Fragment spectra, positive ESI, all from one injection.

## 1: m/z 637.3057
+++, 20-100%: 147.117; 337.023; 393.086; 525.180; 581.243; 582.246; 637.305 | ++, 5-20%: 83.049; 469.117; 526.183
Best ion formula, uncertain: C33H51O8P2+. tR 7.7 min.
Annotated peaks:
m/z 83.049 C5H7O+
m/z 147.117 C11H15+
m/z 337.023 C11H15O8P2+
m/z 393.086 C15H23O8P2+
m/z 469.117 C21H27O8P2+
m/z 525.180 C25H35O8P2+
m/z 581.243 C29H43O8P2+
m/z 637.305 C33H51O8P2+ precursor
Chance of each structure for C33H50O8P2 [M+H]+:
CC(C)(C)c1ccc(OP2(=O)OCC3(CO2)COP(=O)(Oc2ccc(C(C)(C)C)cc2C(C)(C)C)OC3)c(C(C)(C)C)c1 (0.47)
not listed (0.53)

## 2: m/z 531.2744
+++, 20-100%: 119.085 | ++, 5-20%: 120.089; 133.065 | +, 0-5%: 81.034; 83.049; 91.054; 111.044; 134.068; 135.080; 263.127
Fragments with one fitting formula: 119.085 C9H11+. Formula candidates: C25H43N2O8S+, score 0.13. tR 7.7 min.

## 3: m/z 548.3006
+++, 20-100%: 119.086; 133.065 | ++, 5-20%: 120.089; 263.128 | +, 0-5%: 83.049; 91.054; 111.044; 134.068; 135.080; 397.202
Fragments with one fitting formula: 119.086 C9H11+. tR 7.7 min.

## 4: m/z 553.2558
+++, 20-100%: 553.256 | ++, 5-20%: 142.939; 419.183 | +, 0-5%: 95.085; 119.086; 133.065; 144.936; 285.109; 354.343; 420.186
Fragments with one fitting formula: 119.086 C9H11+, 95.085 C7H11+. tR 7.8 min.

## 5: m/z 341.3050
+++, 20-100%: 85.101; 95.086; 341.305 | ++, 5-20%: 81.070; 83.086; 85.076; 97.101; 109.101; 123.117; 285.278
Probably MG 18:0, C21H42O4, as [M+H-H2O]+. tR 7.8 min.
Annotated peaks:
m/z 81.070 C6H9+
m/z 83.086 C6H11+
m/z 85.101 C6H13+
m/z 95.086 C7H11+
m/z 97.101 C7H13+
m/z 109.101 C8H13+
m/z 285.278 C18H37O2+
m/z 341.305 C21H41O3+ precursor

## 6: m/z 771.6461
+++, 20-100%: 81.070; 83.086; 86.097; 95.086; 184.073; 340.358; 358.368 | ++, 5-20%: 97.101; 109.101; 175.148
Fragments with one fitting formula: 109.101 C8H13+, 97.101 C7H13+, 95.086 C7H11+, 86.097 C5H12N+, 83.086 C6H11+, 81.070 C6H9+. tR 7.8 min.

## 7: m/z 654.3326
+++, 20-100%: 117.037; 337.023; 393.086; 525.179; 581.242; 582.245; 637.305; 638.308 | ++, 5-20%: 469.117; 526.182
[M+NH4]+ of C33H50O8P2; best candidate, uncertain: CC(C)(C)c1ccc(OP2(=O)OCC3(CO2)COP(=O)(Oc2ccc(C(C)(C)C)cc2C(C)(C)C)OC3)c(C(C)(C)C)c1. tR 7.8 min.
Annotated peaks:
m/z 337.023 C11H15O8P2+
m/z 393.086 C15H23O8P2+
m/z 469.117 C21H27O8P2+
m/z 525.179 C25H35O8P2+
m/z 581.242 C29H43O8P2+
m/z 637.305 C33H51O8P2+
Chance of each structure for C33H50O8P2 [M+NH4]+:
CC(C)(C)c1ccc(OP2(=O)OCC3(CO2)COP(=O)(Oc2ccc(C(C)(C)C)cc2C(C)(C)C)OC3)c(C(C)(C)C)c1 (0.61)
not listed (0.39)

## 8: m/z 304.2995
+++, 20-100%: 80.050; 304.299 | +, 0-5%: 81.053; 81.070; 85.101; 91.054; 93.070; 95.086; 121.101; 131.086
Likely Cetylpyridinium, CCCCCCCCCCCCCCCC[n+]1ccccc1 or a close isomer (C21H38N, [M]+). tR 7.8 min.
Annotated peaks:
m/z 80.050 C5H6N+
m/z 81.070 C6H9+
m/z 85.101 C6H13+
m/z 91.054 C7H7+
m/z 93.070 C7H9+
m/z 95.086 C7H11+
m/z 131.086 C10H11+
m/z 304.299 C21H38N+ precursor
Chance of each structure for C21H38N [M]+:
Cetylpyridinium, CCCCCCCCCCCCCCCC[n+]1ccccc1 (0.88)
not listed (0.12)

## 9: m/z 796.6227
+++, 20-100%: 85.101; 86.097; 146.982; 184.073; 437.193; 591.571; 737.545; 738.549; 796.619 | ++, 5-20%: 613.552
Best ion formula, uncertain: C44H88NNaO7P+. tR 7.8 min.
Annotated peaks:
m/z 85.101 C6H13+
m/z 86.097 C5H12N+
m/z 146.982 C2H5NaO4P+
m/z 613.552 C39H74NaO3+
m/z 737.545 C41H79NaO7P+
m/z 796.619 C44H88NNaO7P+ precursor

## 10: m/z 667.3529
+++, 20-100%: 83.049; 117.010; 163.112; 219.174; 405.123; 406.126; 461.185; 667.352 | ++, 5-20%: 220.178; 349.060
Fragments with one fitting formula: 163.112 C11H15O+, 83.049 C5H7O+. tR 7.8 min.

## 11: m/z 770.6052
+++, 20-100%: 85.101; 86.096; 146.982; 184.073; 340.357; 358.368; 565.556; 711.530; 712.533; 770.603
Best ion formula, uncertain: C42H86NNaO7P+. This ion alone may not settle the call. tR 7.8 min.
Annotated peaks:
m/z 85.101 C6H13+
m/z 86.096 C5H12N+
m/z 146.982 C2H5NaO4P+
m/z 340.357 C22H46NO+
m/z 358.368 C22H48NO2+
m/z 565.556 C37H73O3+
m/z 711.530 C39H77NaO7P+
m/z 770.603 C42H86NNaO7P+ precursor

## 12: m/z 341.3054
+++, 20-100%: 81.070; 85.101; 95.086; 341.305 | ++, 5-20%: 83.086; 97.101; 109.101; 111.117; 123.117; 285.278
Probably MG 18:0, C21H42O4, as [M+H-H2O]+. tR 7.9 min.
Annotated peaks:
m/z 81.070 C6H9+
m/z 83.086 C6H11+
m/z 85.101 C6H13+
m/z 95.086 C7H11+
m/z 97.101 C7H13+
m/z 109.101 C8H13+
m/z 111.117 C8H15+
m/z 285.278 C18H37O2+
m/z 341.305 C21H41O3+ precursor

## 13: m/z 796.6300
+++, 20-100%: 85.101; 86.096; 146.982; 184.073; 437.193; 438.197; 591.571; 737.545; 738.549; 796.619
Fragments with one fitting formula: 86.096 C5H12N+, 85.101 C6H13+. tR 8.0 min.

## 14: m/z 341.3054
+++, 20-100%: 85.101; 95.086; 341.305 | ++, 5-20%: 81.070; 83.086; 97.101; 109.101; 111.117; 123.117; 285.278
A weak lead: MG 18:0, C21H42O4, [M+H-H2O]+. tR 8.0 min.
Annotated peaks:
m/z 81.070 C6H9+
m/z 83.086 C6H11+
m/z 85.101 C6H13+
m/z 95.086 C7H11+
m/z 97.101 C7H13+
m/z 109.101 C8H13+
m/z 111.117 C8H15+
m/z 285.278 C18H37O2+
m/z 341.305 C21H41O3+ precursor

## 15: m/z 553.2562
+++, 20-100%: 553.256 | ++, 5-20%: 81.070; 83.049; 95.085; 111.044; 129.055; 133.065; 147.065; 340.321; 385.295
Fragments with one fitting formula: 111.044 C6H7O2+, 95.085 C7H11+, 83.049 C5H7O+, 81.070 C6H9+. tR 8.0 min.

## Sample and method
The study covers: Homo sapiens, Propionibacterium acnes
MS platform: Q Exactive
Preparation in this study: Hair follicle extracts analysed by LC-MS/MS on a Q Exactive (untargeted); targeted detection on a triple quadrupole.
Project: hair follicles propimycin detection
MassIVE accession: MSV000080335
